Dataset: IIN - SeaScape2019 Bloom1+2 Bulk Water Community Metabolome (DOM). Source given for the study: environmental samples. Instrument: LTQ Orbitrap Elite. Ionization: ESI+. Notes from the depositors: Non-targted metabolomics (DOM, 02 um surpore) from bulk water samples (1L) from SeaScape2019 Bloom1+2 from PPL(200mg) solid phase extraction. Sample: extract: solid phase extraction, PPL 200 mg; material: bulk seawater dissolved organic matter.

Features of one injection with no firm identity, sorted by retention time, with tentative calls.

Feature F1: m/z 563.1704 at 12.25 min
Tall (>30%): 563.171 [C25H32NaO13+ (precursor)]
Medium (10-30%): 337.127 [C17H21O7+], 157.049 [C7H9O4+]
Short (<10%): 505.168 [C25H29O11+ loss of H3NaO2], 323.148 [C17H23O6+], 227.052 [C8H12NaO6+], 269.065 [C12H13O7+], 215.091 [C10H15O5+], 193.049 [C10H9O4+], 149.023 [C8H5O3+], 491.150 [C22H28NaO11+ loss of C3H4O2], 217.085 [C13H13O3+], 241.032 [C8H10NaO7+], 359.109 [C17H20NaO7+], 377.121, 475.120, 255.086 [C12H15O6+], 59.049 [C3H7O+], 99.008 [C4H3O3+], 309.097 [C15H17O7+], 461.143 [C23H25O10+], 389.124
What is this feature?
Likely formula C25H32O13 ([M+Na]+, ion C25H32NaO13+).

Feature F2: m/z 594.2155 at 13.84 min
Tall (>30%): 385.091 [C20H17O8+], 251.054 [C12H11O6+], 309.096 [C15H17O7+], 117.054 [C5H9O3+], 149.023 [C8H5O3+], 163.039 [C9H7O3+], 193.049 [C10H9O4+], 594.209 [C28H36NO13+ (precursor)], 341.064 [C18H13O7+], 295.118 [C18H17NO3+•]
Medium (10-30%): 403.100 [C20H19O9+], 265.069 [C13H13O6+], 283.082 [C16H13NO4+•], 417.120, 207.066, 487.126, 207.029, 355.082
Short (<10%): 323.149, 501.138 [C25H25O11+ loss of C3H11NO2], 313.170, 275.128
Annotation?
Tentative composition C28H36NO13+. A better scan would help confirm this.

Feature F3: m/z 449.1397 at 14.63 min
Tall (>30%): 449.140 [C20H26NaO10+ (precursor)], 305.062 [C13H14NaO7+]
Medium (10-30%): 207.065 [C11H11O4+], 149.023 [C8H5O3+]
Short (<10%): 157.049 [C7H9O4+], 217.085 [C13H13O3+], 275.127 [C16H19O4+], 99.007 [C4H3O3+], 69.070 [C5H9+], 167.067 [C7H12NaO3+], 333.094 [C15H18NaO7+], 73.064, 189.054, 235.096, 391.138, 145.086, 306.067, 159.043
Best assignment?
Tentative composition C20H26NaO10+.

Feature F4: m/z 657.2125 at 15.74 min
Tall (>30%): 657.213 [C31H38NaO14+ (precursor)], 541.124
Medium (10-30%): 375.141 [C18H24NaO7+], 403.174 [C22H27O7+], 305.100 [C16H17O6+], 542.128, 277.068 [C12H14NaO6+]
Short (<10%): 403.134 [C19H24NaO8+], 305.064 [C15H13O7+], 404.176, 149.023 [C8H5O3+], 193.049 [C10H9O4+], 376.145, 375.103, 306.105
What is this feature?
Likely formula C31H38O14 ([M+Na]+, ion C31H38NaO14+).

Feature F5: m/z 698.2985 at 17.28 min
Tall (>30%): 391.138 [C20H23O8+], 157.049 [C7H9O4+], 293.138 [C16H21O5+], 207.065 [C11H11O4+], 149.023 [C8H5O3+]
Medium (10-30%): 145.085 [C7H13O3+], 377.124 [C22H19NO5+•], 351.143 [C18H23O7+], 73.064 [C4H9O+], 193.049 [C10H9O4+], 235.095 [C13H15O4+], 185.080 [C9H13O4+], 99.007 [C4H3O3+], 449.181, 253.106 [C13H17O5+], 117.054 [C5H9O3+], 421.149 [C21H25O9+], 283.080 [C13H15O7+], 217.085 [C13H13O3+]
Short (<10%): 189.054 [C11H9O3+], 529.190 [C24H33O13+], 275.127 [C16H19O4+]
What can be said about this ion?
Tentative composition C33H48NO15+.

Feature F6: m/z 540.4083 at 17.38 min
Tall (>30%): 157.122 [C9H17O2+], 57.033 [C3H5O+], 115.075 [C6H11O2+], 99.080 [C6H11O+]
Medium (10-30%): 59.049 [C3H7O+], 117.091 [C6H13O2+], 101.096 [C6H13O+], 81.070 [C6H9+]
Short (<10%): 97.064 [C6H9O+], 175.133 [C9H19O3+], 215.163 [C12H23O3+], 149.023, 159.138, 69.069, 377.125, 87.043, 233.175, 104.106
What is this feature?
Likely formula C27H54O9 ([M+NH4]+, ion C27H58NO9+). Likely class: Organooxygen compounds.
Ranked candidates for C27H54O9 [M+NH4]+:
0.19 C=CCOCC(C)OCC(C)OCC(C)OCC(C)OCC(C)OCC(C)OCC(C)OCC(C)O (in silico)
0.03 C=CCOC(C)COC(C)COC(C)COC(C)COC(C)COC(C)COC(C)COC(C)CO (in silico)
0.78 other

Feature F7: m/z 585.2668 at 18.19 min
Tall (>30%): 149.023 [C8H5O3+], 207.065 [C11H11O4+], 293.138 [C16H21O5+], 217.085 [C13H13O3+], 275.127 [C16H19O4+], 441.153 [C24H25O8+], 253.106 [C13H17O5+]
Medium (10-30%): 401.122 [C21H21O8+], 383.112 [C21H19O7+], 355.080 [C19H15O7+], 189.054 [C11H9O3+], 235.096 [C13H15O4+], 199.075 [C13H11O2+], 69.070 [C5H9+]
Short (<10%): 585.265 [C32H41O10+ (precursor)], 167.033 [C8H7O4+], 373.092, 539.228, 423.143, 202.912, 527.226, 499.194
What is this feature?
Tentative composition C32H41O10+. This ion alone may not settle the call.

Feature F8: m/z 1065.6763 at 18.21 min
Tall (>30%): 397.196, 496.264, 245.185 [C12H25N2O3+], 326.243 [C17H32N3O3+], 213.159 [C11H21N2O2+], 227.175 [C12H23N2O2+]
Medium (10-30%): 468.270, 514.274, 627.357, 185.164 [C10H21N2O+], 344.253 [C17H34N3O4+], 199.180 [C11H23N2O+], 281.222 [C16H29N2O2+], 86.096 [C5H12N+], 415.206 [C19H31N2O8+], 379.185, 299.232 [C16H31N2O3+], 253.226 [C15H29N2O+]
Short (<10%): 313.248 [C17H33N2O3+], 457.335, 351.191, 528.291
Best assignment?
Tentative composition C53H93N8O14+.

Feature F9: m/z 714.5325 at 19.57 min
Tall (>30%): 157.122 [C9H17O2+], 57.033 [C3H5O+], 99.080 [C6H11O+], 115.075 [C6H11O2+], 59.049 [C3H7O+]
Medium (10-30%): 117.090 [C6H13O2+], 101.096 [C6H13O+], 81.070 [C6H9+]
Short (<10%): 249.109, 97.064 [C6H9O+], 175.133 [C9H19O3+], 365.743, 140.011, 393.711, 207.063, 280.689, 221.892, 50.030, 107.953, 302.847, 210.829, 484.556
What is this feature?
Tentative composition C36H76NO12+.
Ranked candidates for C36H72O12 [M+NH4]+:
0.14 C=CCOCC(C)OCC(C)OCC(C)OCC(C)OCC(C)OCC(C)OCC(C)OCC(C)OCC(C)OCC(C)OCC(C)O (in silico)
0.86 other

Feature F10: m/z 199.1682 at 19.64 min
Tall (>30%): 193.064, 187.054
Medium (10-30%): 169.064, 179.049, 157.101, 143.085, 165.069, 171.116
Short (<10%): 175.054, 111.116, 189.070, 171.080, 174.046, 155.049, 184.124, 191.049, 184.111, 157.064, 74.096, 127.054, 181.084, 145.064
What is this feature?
Tentative composition C12H23O2+. This spectrum alone may not be enough to confirm it.

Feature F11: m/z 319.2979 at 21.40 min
Tall (>30%): 319.299 [C22H39O+ (precursor)]
Medium (10-30%): 109.101 [C8H13+], 95.085 [C7H11+], 301.288 [C22H37+ loss of H2O], 81.069 [C6H9+], 123.116 [C9H15+]
Short (<10%): 137.132 [C10H17+], 121.101 [C9H13+], 135.117 [C10H15+], 151.148 [C11H19+], 133.101 [C10H13+], 97.101 [C7H13+], 67.054 [C5H7+], 149.132 [C11H17+], 83.085 [C6H11+], 165.164 [C12H21+], 161.133 [C12H17+], 147.116 [C11H15+], 175.148 [C13H19+], 107.085 [C8H11+], 263.237 [C18H31O+ loss of C4H8], 163.148 [C12H19+]
What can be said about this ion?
Likely formula C22H40O2 ([M+H-H2O]+, ion C22H39O+). Likely class: Fatty Acyls.

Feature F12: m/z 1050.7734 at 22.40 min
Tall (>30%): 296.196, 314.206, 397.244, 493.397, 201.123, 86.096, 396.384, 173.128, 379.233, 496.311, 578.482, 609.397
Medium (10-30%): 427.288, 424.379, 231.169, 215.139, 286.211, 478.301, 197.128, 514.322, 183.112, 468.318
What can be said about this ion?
By mass alone: 173.128 C8H17N2O2+, 86.096 C5H12N+. Often a marker: 86.096 (leucine or isoleucine immonium); isomers are possible.

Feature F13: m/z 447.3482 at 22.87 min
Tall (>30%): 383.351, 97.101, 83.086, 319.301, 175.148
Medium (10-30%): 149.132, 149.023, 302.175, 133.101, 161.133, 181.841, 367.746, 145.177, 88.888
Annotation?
By mass alone: 149.132 C11H17+, 133.101 C10H13+, 83.086 C6H11+.

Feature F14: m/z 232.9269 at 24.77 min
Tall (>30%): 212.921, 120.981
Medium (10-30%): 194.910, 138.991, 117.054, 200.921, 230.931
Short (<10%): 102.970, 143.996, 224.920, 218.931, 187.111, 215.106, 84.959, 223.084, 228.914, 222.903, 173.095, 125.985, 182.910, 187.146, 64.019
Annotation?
Reads as inorganic or metal-containing ion.
